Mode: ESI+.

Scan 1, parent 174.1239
MAIN PEAKS at m/z 55.9342 71.0602 [C3H7N2+] 72.9369 86.0598 [C4H8NO+ loss of C3H8N2O] 87.0438 [C4H7O2+ loss of C3H9N3] 132.0808.
OTHER PEAKS at m/z 56.9347 69.0335 [C4H5O+] 71.9290 73.9374 82.0649 [C5H8N+ loss of C2H8N2O2] 83.0600 [C4H7N2+ loss of C3H9NO2] 88.0867 [C3H10N3+ loss of C4H6O2] 90.9476 91.0541 91.9482 106.0648 118.0649 144.0807 145.0883 159.1040 174.1266.
Result: C7H16N3O2+; most likely C7H15N3O2 as [M+H]+. No structure assigned. Likely class: Carboxylic acids and derivatives. (p = 0.77). Elutes at 67 s.

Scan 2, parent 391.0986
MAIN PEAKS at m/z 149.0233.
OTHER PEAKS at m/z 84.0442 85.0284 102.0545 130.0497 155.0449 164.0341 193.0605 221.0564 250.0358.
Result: Small ions: 130.0497 C5H8NO3+, 84.0442 C4H6NO+. Possible markers: 84.0442 (glutamate or glutamine fragment). Elutes at 68 s.

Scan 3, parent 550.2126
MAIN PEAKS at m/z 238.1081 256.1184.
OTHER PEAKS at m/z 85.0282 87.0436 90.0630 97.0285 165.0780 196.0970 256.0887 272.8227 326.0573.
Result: Small ions: 97.0285 C5H5O2+, 87.0436 C4H7O2+, 85.0282 C4H5O2+. Elutes at 62 s.

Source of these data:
Organism or sample type: Piper
MS platform: Orbitrap ID-X
Preparation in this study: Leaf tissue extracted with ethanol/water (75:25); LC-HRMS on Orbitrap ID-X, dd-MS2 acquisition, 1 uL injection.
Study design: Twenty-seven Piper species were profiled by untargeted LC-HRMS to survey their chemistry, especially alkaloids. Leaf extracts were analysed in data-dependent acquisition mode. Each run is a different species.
Extract: ethanol/water 75:25
Method: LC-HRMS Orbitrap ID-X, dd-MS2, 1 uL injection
Material: leaf
Data set: Piper Plants LC-HRMS Screening
